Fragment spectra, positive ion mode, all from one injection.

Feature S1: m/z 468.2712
mz: 95.0855, int: 139 / mz: 192.1013, int: 172 (C11H14NO2+) / mz: 218.0783, int: 281 (C10H13NNaO3+) / mz: 234.0730, int: 180 (C10H13NNaO4+) / mz: 255.1719, int: 145 / mz: 427.2821, int: 200 / mz: 432.2484, int: 158 / mz: 450.2608, int: 3723 (C26H37NNaO4+ (loss of H2O)) / mz: 451.2640, int: 709 / mz: 468.2713, int: 10000 (precursor)
Result: Ion C26H39NNaO5+, likely [M+Na]+ of C26H39NO5; structure open. Estimated probability 0.84. Elutes at 6.0 min.

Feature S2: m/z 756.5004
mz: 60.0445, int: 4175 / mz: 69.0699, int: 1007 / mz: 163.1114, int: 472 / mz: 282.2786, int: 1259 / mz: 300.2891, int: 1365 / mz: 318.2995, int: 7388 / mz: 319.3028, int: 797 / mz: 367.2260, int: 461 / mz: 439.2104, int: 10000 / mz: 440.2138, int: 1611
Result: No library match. No formula scored well. Fragments with one fitting formula: 69.0699 C5H9+, 60.0445 C2H6NO+. Elutes at 6.0 min.

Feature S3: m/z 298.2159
mz: 69.0335, int: 829 (C4H5O+) / mz: 81.0698, int: 789 (C6H9+) / mz: 95.0854, int: 754 (C7H11+) / mz: 107.0854, int: 763 (C8H11+) / mz: 135.0803, int: 1199 (C9H11O+) / mz: 225.1634, int: 10000 (C17H21+ (loss of C3H7NO)) / mz: 226.1669, int: 1017 / mz: 239.1791, int: 967 (C18H23+ (loss of C2H5NO)) / mz: 280.2630, int: 4927 / mz: 298.2160, int: 5298 (precursor)
Result: Ion formula probably C20H28NO+. Estimated probability 0.65. Elutes at 6.0 min.

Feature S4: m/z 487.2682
mz: 69.0699, int: 6671 (C5H9+) / mz: 97.0647, int: 6633 (C6H9O+) / mz: 121.1010, int: 8647 (C9H13+) / mz: 145.1010, int: 3596 (C11H13+) / mz: 163.1115, int: 10000 (C11H15O+) / mz: 203.1063, int: 5124 (C13H15O2+) / mz: 245.1170, int: 4253 (C15H17O3+) / mz: 291.1222, int: 7789 (C16H19O5+) / mz: 343.1895, int: 5810 (C21H27O4+) / mz: 468.2787, int: 4253
Result: Ion formula probably C28H39O7+. Estimated probability 0.65. Elutes at 6.0 min.

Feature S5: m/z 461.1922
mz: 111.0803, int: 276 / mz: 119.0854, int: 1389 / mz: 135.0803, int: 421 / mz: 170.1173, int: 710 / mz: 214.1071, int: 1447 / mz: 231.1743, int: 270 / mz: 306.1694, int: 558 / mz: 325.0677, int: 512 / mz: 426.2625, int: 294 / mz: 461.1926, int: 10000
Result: Ion formula probably C26H30NaO6+. This scan alone may not settle the call. Elutes at 6.0 min.

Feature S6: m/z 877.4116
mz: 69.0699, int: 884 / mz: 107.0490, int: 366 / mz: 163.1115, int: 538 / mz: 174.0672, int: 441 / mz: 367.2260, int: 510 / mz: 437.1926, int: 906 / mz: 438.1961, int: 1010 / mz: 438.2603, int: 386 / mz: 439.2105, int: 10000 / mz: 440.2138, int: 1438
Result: The ion at 439.2105 would be the monomer if this is a proton-bound dimer. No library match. No formula scored well. Fragments with one fitting formula: 163.1115 C11H15O+, 69.0699 C5H9+. Elutes at 6.0 min.

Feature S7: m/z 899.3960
mz: 325.0673, int: 322 / mz: 437.1922, int: 572 (C24H30NaO6+) / mz: 461.1922, int: 10000 (C26H30NaO6+) / mz: 462.1956, int: 1415 / mz: 484.2657, int: 208
Result: Ion formula probably C52H60NaO12+. Estimated probability 0.88. Elutes at 6.0 min.

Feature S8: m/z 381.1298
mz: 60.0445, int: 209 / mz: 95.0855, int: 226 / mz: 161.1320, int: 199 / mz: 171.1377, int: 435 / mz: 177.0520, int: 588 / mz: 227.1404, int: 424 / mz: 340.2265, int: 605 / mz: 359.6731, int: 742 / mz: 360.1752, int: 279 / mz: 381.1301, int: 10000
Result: Ion C20H22NaO6+, likely [M+Na]+ of C20H22O6; structure open. Elutes at 6.0 min.

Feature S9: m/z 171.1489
mz: 55.0544, int: 479 (C4H7+) / mz: 69.0335, int: 578 (C4H5O+) / mz: 72.0443, int: 2996 (C3H6NO+ (loss of C6H13N)) / mz: 83.0854, int: 1099 (C6H11+ (loss of C3H8N2O)) / mz: 89.0708, int: 5962 (C3H9N2O+ (loss of C6H10)) / mz: 100.1119, int: 934 (C6H14N+ (loss of C3H5NO)) / mz: 111.0439, int: 496 / mz: 130.0497, int: 524 / mz: 142.1463, int: 531 / mz: 171.1490, int: 10000 (precursor)
Result: [M+H]+ of C9H18N2O; best candidate, uncertain: 3-Cyclohexyl-1,1-dimethylurea, CN(C)C(=O)NC1CCCCC1. Estimated probability 0.60. Elutes at 6.0 min.
Candidates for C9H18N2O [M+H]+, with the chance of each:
3-Cyclohexyl-1,1-dimethylurea, CN(C)C(=O)NC1CCCCC1 (60%)
other (40%)

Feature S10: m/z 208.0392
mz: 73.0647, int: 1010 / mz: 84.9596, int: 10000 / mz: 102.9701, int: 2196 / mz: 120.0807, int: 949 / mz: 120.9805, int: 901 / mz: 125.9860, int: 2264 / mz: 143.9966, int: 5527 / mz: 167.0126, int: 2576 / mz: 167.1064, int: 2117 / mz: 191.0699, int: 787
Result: Likely calcium adduct ion: CaC7H10N3O2+. This scan alone may not settle the call. Estimated probability 0.79. Elutes at 6.0 min.

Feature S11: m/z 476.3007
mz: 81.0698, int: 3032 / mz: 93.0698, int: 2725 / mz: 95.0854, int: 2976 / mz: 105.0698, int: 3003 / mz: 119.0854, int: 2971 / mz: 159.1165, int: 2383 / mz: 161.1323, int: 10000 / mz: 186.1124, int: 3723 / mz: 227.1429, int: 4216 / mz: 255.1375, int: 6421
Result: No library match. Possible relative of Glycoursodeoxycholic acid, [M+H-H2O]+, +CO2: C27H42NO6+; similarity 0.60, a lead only. Candidate ion formulas, none certain: C27H42NO6+, score 0.61. Assuming C27H42NO6+: fragments: 255.1375 C17H19O2+, 227.1429 C16H19O+, 186.1124 C9H16NO3+, 161.1323 C12H17+, 159.1165 C12H15+, 119.0854 C9H11+, 105.0698 C8H9+, 95.0854 C7H11+, 93.0698 C7H9+, 81.0698 C6H9+. Elutes at 6.0 min.

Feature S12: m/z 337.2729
mz: 67.0542, int: 2532 (C5H7+) / mz: 69.0698, int: 2012 (C5H9+) / mz: 81.0698, int: 3894 (C6H9+) / mz: 83.0854, int: 1707 (C6H11+) / mz: 95.0854, int: 4077 (C7H11+) / mz: 97.1011, int: 1234 (C7H13+) / mz: 109.1010, int: 2404 (C8H13+) / mz: 123.1166, int: 1313 (C9H15+) / mz: 161.1322, int: 2124 (C12H17+) / mz: 337.2733, int: 10000 (precursor)
Result: Tentatively the lipid MG 18:2 (C21H38O4, [M+H-H2O]+). Estimated probability 0.68. Elutes at 6.0 min.

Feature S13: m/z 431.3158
mz: 85.0647, int: 5107 (C5H9O+) / mz: 113.0595, int: 5352 (C6H9O2+) / mz: 119.0854, int: 2773 (C9H11+) / mz: 161.1322, int: 2076 (C12H17+) / mz: 214.1070, int: 2402 / mz: 253.1947, int: 10000 (C19H25+) / mz: 271.2053, int: 3030 (C19H27O+) / mz: 395.2935, int: 3679 (C27H39O2+ (loss of 2 H2O)) / mz: 413.3041, int: 7798 (C27H41O3+ (loss of H2O)) / mz: 431.3147, int: 7773 (precursor)
Result: Ion C27H43O4+, likely [M+H]+ of C27H42O4; structure open. Estimated probability 0.81. Elutes at 6.0 min.

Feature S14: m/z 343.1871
mz: 299.1974, int: 10000 (C18H28NaO2+ (loss of CO2)) / mz: 300.2007, int: 1195 / mz: 325.1768, int: 317 / mz: 340.2242, int: 226 / mz: 343.1871, int: 6138 (precursor)
Result: Ion C19H28NaO4+, likely [M+Na]+ of C19H28O4; structure open. Estimated probability 0.78. Elutes at 6.1 min.

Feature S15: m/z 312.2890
mz: 67.0542, int: 3525 (C5H7+) / mz: 69.0699, int: 2223 (C5H9+) / mz: 81.0698, int: 4373 (C6H9+) / mz: 86.0599, int: 7573 (C4H8NO+) / mz: 93.0698, int: 2759 (C7H9+) / mz: 95.0854, int: 3013 (C7H11+) / mz: 109.1010, int: 2035 (C8H13+) / mz: 123.1166, int: 2524 (C9H15+) / mz: 277.2159, int: 2788 / mz: 294.2786, int: 10000 (C19H36NO+ (loss of H2O))
Result: Tentatively the lipid SPB 19:2;O2 (C19H37NO2, [M+H]+). Estimated probability 0.86. Elutes at 6.1 min.

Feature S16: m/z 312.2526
mz: 67.0542, int: 5249 (C5H7+) / mz: 69.0698, int: 2593 (C5H9+) / mz: 81.0697, int: 6406 (C6H9+) / mz: 86.0598, int: 7524 / mz: 93.0697, int: 3999 (C7H9+) / mz: 95.0853, int: 3850 (C7H11+) / mz: 109.1010, int: 2397 (C8H13+) / mz: 123.1165, int: 4377 (C9H15+) / mz: 277.2156, int: 5273 (C18H29O2+ (loss of H2O + NH3)) / mz: 294.2784, int: 10000
Result: Ion formula C18H34NO3+; adduct and structure open. Estimated probability 0.98. Elutes at 6.1 min.

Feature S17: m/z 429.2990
mz: 85.0646, int: 5791 (C5H9O+) / mz: 113.0595, int: 5752 (C6H9O2+) / mz: 214.1069, int: 7065 / mz: 267.1737, int: 2092 (C19H23O+) / mz: 269.1895, int: 10000 (C19H25O+) / mz: 353.2467, int: 2406 (C24H33O2+ (loss of C3H8O2)) / mz: 393.2780, int: 3037 (C27H37O2+ (loss of 2 H2O)) / mz: 411.2884, int: 9277 (C27H39O3+ (loss of H2O)) / mz: 412.2852, int: 7554 / mz: 429.2984, int: 8096 (precursor)
Result: Ion C27H41O4+, likely [M+H]+ of C27H40O4; structure open. Estimated probability 0.80. Elutes at 6.1 min.

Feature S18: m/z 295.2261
mz: 67.0542, int: 4520 (C5H7+) / mz: 69.0698, int: 4376 (C5H9+) / mz: 81.0698, int: 6182 (C6H9+) / mz: 83.0853, int: 4160 (C6H11+) / mz: 86.0599, int: 10000 / mz: 93.0697, int: 3683 (C7H9+) / mz: 95.0854, int: 5702 (C7H11+) / mz: 107.0853, int: 3386 (C8H11+) / mz: 109.1010, int: 4041 (C8H13+) / mz: 277.2159, int: 9599 (C18H29O2+ (loss of H2O))
Result: Ion formula C18H31O3+; adduct and structure open. Estimated probability 1.00. Elutes at 6.2 min.

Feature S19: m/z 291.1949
mz: 79.0541, int: 2366 (C6H7+) / mz: 81.0698, int: 2776 (C6H9+) / mz: 93.0697, int: 3718 (C7H9+) / mz: 107.0853, int: 2316 (C8H11+) / mz: 109.0646, int: 7808 (C7H9O+) / mz: 121.1010, int: 2280 (C9H13+) / mz: 137.0595, int: 10000 (C8H9O2+) / mz: 163.1114, int: 3875 (C11H15O+) / mz: 217.1947, int: 2015 (C16H25+ (loss of C2H2O3)) / mz: 291.1948, int: 4543 (precursor)
Result: Tentatively the lipid FA 18:5;O (C18H26O3, [M+H]+). Estimated probability 0.55. Elutes at 6.2 min.

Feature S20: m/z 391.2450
mz: 57.0701, int: 507 (C4H9+) / mz: 71.0855, int: 761 (C5H11+) / mz: 81.0697, int: 407 (C6H9+) / mz: 95.0854, int: 550 (C7H11+) / mz: 107.0852, int: 205 (C8H11+) / mz: 109.1011, int: 305 (C8H13+) / mz: 135.1166, int: 208 (C10H15+) / mz: 149.0231, int: 4651 (C8H5O3+) / mz: 167.0335, int: 598 (C8H7O4+) / mz: 391.2447, int: 10000 (precursor)
Result: Ion C21H36NaO5+, likely [M+Na]+ of C21H36O5; structure open. This scan alone may not settle the call. Estimated probability 0.87. Elutes at 6.2 min.

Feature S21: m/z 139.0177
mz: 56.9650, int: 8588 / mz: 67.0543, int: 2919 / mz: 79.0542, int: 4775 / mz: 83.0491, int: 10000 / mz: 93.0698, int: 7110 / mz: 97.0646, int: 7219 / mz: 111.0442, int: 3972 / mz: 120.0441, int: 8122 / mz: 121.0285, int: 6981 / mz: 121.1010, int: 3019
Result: Likely calcium adduct ion: CaC4H7N2O+. This scan alone may not settle the call. Estimated probability 0.77. Elutes at 6.2 min.

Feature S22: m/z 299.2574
mz: 57.0701, int: 2423 (C4H9+) / mz: 69.0698, int: 2139 (C5H9+) / mz: 71.0855, int: 2512 (C5H11+) / mz: 72.0443, int: 10000 / mz: 81.0698, int: 3230 (C6H9+) / mz: 83.0854, int: 2378 (C6H11+) / mz: 95.0854, int: 3296 (C7H11+) / mz: 97.1011, int: 2125 (C7H13+) / mz: 109.1011, int: 2025 (C8H13+) / mz: 282.2786, int: 5430
Result: Ion C18H35O3+, likely [M+H]+ of C18H34O3; structure open. Estimated probability 0.74. Elutes at 6.2 min.
Candidates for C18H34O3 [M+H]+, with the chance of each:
FA 18:1+1O, CCCCCCCCC1OC1CCCCCCCC(=O)O (8%)
other (92%)

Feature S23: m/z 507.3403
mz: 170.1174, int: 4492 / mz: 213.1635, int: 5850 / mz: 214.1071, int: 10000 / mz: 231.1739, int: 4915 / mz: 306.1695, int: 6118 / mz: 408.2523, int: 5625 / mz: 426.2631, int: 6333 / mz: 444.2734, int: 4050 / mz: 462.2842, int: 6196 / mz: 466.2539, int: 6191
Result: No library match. No formula scored well. Fragments with one fitting formula: 170.1174 C9H16NO2+. Elutes at 6.2 min.

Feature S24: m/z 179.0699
mz: 56.9650, int: 757 / mz: 57.0337, int: 839 (C3H5O+) / mz: 58.0653, int: 704 / mz: 95.0490, int: 1338 (C6H7O+ (loss of C4H4O2)) / mz: 105.0698, int: 1326 (C8H9+ (loss of C2H2O3)) / mz: 119.0490, int: 1954 (C8H7O+ (loss of C2H4O2)) / mz: 120.0441, int: 594 / mz: 133.0646, int: 1855 (C9H9O+ (loss of CH2O2)) / mz: 161.0594, int: 1731 (C10H9O2+ (loss of H2O)) / mz: 179.0701, int: 10000 (precursor)
Result: Ion C10H11O3+, likely [M+H]+ of C10H10O3; structure open. Estimated probability 0.88. Elutes at 6.2 min.

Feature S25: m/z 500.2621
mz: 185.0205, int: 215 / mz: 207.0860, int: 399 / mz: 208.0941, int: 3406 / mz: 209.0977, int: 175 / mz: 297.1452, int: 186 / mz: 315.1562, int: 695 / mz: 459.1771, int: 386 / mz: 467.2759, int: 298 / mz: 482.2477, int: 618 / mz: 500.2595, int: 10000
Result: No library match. Candidate ion formulas, none certain: C21H43NO10P+, score 0.30; C26H39NNaO7+, score 0.12. Elutes at 6.2 min.

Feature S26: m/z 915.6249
mz: 86.0963, int: 10000 (C5H12N+) / mz: 199.1802, int: 6377 (C11H23N2O+) / mz: 227.1750, int: 8789 (C12H23N2O2+) / mz: 350.2065, int: 5903 (C18H28N3O4+) / mz: 463.2905, int: 7207 / mz: 576.3740, int: 4924 (C30H50N5O6+) / mz: 689.4570, int: 4067 / mz: 802.5405, int: 4517 (C42H72N7O8+) / mz: 897.6144, int: 4326 (C48H81N8O8+ (loss of H2O)) / mz: 915.6227, int: 5410 (precursor)
Result: Ion formula probably C48H83N8O9+. This scan alone may not settle the call. Estimated probability 0.74. Elutes at 6.2 min.

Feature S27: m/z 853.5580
mz: 81.0698, int: 8062 (C6H9+) / mz: 93.0697, int: 6802 (C7H9+) / mz: 95.0854, int: 9194 (C7H11+) / mz: 107.0854, int: 8994 (C8H11+) / mz: 109.1011, int: 7324 (C8H13+) / mz: 121.1010, int: 9775 (C9H13+) / mz: 133.1010, int: 6206 (C10H13+) / mz: 135.1166, int: 10000 (C10H15+) / mz: 147.1165, int: 7451 (C11H15+) / mz: 149.1322, int: 6836 (C11H17+)
Result: Ion formula probably C54H77O8+. This ion alone may not settle the call. Estimated probability 0.83. Elutes at 6.3 min.

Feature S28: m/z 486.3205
mz: 121.0992, int: 1179 / mz: 213.1273, int: 1193 (C15H17O+) / mz: 300.1645, int: 1259 / mz: 349.2519, int: 8647 (C25H33O+) / mz: 350.2548, int: 1422 / mz: 367.2622, int: 10000 (C25H35O2+) / mz: 368.2655, int: 1572 / mz: 385.2729, int: 1899 (C25H37O3+) / mz: 427.2835, int: 4729 (C27H39O4+ (loss of C2H5NO)) / mz: 468.2736, int: 1326
Result: Ion formula probably C29H44NO5+. Estimated probability 0.59. Elutes at 6.3 min.

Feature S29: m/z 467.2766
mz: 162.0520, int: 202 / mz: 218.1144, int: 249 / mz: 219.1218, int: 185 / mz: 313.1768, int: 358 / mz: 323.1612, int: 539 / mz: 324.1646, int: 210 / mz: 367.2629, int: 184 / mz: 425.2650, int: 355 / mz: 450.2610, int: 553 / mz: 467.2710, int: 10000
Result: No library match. No formula scored well. Mass differences fit C2H2O to 425.2650. Elutes at 6.3 min.

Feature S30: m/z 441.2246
mz: 69.0698, int: 1249 (C5H9+) / mz: 81.0697, int: 1031 (C6H9+) / mz: 174.0672, int: 1715 (C11H10O2+•) / mz: 182.1172, int: 1428 / mz: 259.0955, int: 602 (C15H15O4+) / mz: 259.1315, int: 1469 (C16H19O3+) / mz: 277.1062, int: 762 (C15H17O5+) / mz: 325.1755, int: 1309 / mz: 369.2414, int: 2379 (C24H33O3+ (loss of C2O3)) / mz: 441.2240, int: 10000 (precursor)
Result: Ion C26H33O6+, likely [M+H]+ of C26H32O6; structure open. Estimated probability 0.73. Elutes at 6.3 min.

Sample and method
Source: Alternaria
MS platform: Q Exactive
Sample: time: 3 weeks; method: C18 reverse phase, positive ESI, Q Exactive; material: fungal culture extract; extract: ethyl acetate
Project: Chemical and Genetic Fungal Diversity
Tags: LCMS, ALTERNARIA
